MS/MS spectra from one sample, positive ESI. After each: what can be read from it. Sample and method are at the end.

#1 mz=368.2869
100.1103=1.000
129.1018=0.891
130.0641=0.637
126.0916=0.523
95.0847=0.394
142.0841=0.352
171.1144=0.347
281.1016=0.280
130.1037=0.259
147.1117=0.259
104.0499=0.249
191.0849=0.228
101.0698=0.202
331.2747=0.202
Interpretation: Small ions: 101.0698 C4H9N2O+, 100.1103 C6H14N+. Ranked ion formulas (unconfirmed): C20H38N3O3+ 0.26. Observed at 8.1 min.

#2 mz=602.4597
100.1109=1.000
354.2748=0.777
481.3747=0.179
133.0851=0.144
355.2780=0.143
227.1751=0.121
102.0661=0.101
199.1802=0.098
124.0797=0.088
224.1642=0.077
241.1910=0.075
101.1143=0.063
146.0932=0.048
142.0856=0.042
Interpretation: C34H60N5O4+; most likely C34H59N5O4 as [M+H]+. No structure assigned. Class: Carboxylic acids and derivatives. Observed at 8.1 min.
Fragment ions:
  m/z 227.1751 C12H23N2O2+
  m/z 224.1642 C13H22NO2+
  m/z 199.1802 C11H23N2O+
  m/z 142.0856 C7H12NO2+
  m/z 102.0661 C3H8N3O+
  m/z 100.1109 C6H14N+
Structure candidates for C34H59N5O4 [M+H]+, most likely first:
  CC(C)CC(N)C(=O)NC(CC(C)C)C(=O)N(C)C(CC(C)C)C(=O)N(C)C(CC(C)C)C(=O)NCCc1ccccc1 (0.15)
  not listed (0.85)

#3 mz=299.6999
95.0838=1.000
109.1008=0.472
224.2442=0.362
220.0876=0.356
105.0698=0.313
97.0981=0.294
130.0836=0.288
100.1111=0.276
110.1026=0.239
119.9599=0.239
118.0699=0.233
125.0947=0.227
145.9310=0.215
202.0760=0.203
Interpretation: No confident match or formula. Observed at 8.4 min.

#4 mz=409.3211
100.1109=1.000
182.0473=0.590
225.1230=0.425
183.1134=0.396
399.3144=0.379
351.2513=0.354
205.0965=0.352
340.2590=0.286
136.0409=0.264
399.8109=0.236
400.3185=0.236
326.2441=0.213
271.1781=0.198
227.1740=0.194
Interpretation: Small ions: 100.1109 C6H14N+. Observed at 8.9 min.

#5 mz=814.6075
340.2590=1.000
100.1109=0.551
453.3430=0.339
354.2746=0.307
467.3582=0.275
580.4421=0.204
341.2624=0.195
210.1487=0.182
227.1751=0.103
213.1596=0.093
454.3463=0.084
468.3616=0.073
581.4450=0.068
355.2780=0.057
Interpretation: Tentative composition C45H80N7O6+. Observed at 9.0 min.
Fragment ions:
  m/z 227.1751 C12H23N2O2+
  m/z 213.1596 C11H21N2O2+
  m/z 210.1487 C12H20NO2+
  m/z 100.1109 C6H14N+

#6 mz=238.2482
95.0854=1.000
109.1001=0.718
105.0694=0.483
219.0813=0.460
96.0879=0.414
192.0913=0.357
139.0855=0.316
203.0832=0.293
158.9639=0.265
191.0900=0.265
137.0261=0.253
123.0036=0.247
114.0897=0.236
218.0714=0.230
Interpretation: No annotation. Observed at 9.0 min.

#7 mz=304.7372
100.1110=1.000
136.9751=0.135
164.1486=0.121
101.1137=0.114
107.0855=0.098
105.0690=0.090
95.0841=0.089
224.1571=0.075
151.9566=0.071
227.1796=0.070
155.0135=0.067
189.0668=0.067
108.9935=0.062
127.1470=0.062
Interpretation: Small ions: 100.1110 C6H14N+. Observed at 9.0 min.

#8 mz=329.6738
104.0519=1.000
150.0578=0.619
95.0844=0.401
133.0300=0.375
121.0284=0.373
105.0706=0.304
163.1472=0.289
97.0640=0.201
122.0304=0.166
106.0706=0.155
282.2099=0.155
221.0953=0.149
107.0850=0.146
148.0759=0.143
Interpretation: Unknown. Observed at 9.2 min.

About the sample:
Species: Photorhabdus or Xenorhabdus
Mass spectrometer: impact
Preparation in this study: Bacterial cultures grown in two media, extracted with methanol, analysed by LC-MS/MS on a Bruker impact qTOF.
Material: bacterial culture extract
Extract: methanol
Method: Bruker impact qTOF LC-MS/MS
Data set: PhotoXeno Thai screen
Keywords: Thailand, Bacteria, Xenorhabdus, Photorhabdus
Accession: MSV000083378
